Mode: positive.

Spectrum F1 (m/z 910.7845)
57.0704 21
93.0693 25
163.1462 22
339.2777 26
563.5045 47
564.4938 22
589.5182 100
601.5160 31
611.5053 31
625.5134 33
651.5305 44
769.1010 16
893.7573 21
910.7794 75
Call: The ion is C58H104NO6+.

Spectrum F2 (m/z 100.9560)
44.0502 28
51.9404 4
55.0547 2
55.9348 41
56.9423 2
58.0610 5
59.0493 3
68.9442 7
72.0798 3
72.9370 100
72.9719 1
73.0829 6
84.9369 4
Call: Likely inorganic or metal-containing ion.

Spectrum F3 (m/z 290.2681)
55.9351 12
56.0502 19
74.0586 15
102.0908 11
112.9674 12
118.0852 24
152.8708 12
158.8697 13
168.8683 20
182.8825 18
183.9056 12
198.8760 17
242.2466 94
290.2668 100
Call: Ion formula probably C16H36NO3+.
Fragment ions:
  56.0502 C3H6N+
  102.0908 C5H12NO+
  118.0852 C5H12NO2+
  242.2466 C15H32NO+ (loss of CH4O2)
  290.2668 C16H36NO3+ precursor

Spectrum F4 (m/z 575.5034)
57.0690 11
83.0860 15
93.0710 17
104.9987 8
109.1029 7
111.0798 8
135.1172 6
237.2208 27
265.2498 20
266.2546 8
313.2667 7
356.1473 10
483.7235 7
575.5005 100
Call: The ion is C37H67O4+.

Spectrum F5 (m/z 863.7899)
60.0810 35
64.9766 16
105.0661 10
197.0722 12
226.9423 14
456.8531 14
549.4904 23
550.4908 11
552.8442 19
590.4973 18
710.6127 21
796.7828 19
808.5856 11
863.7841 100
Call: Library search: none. No formula scored well. Small ions: 105.0661 C3H9N2O2+, 60.0810 C3H10N+.

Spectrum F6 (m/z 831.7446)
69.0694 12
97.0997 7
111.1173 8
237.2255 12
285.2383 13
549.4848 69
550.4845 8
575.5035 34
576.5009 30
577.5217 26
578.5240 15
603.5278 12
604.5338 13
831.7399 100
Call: Ion C53H99O6+, likely [M+H]+ of C53H98O6; structure open. Class: Glycerolipids.
Fragment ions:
  69.0694 C5H9+
  111.1173 C8H15+
  549.4848 C35H65O4+
  575.5035 C37H67O4+
  831.7399 C53H99O6+ precursor

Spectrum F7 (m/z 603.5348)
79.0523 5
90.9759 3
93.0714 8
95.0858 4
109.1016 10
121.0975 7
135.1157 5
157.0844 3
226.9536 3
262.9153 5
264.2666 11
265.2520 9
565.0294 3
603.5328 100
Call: Ion formula probably C39H71O4+.

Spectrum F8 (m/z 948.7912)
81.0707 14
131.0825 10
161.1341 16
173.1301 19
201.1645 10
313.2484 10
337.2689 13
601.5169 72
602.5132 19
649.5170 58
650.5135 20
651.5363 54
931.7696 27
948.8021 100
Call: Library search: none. No formula scored well.

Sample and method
Species: Homo sapiens
Mass spectrometer: 6545 Q-TOF LC/MS
Title: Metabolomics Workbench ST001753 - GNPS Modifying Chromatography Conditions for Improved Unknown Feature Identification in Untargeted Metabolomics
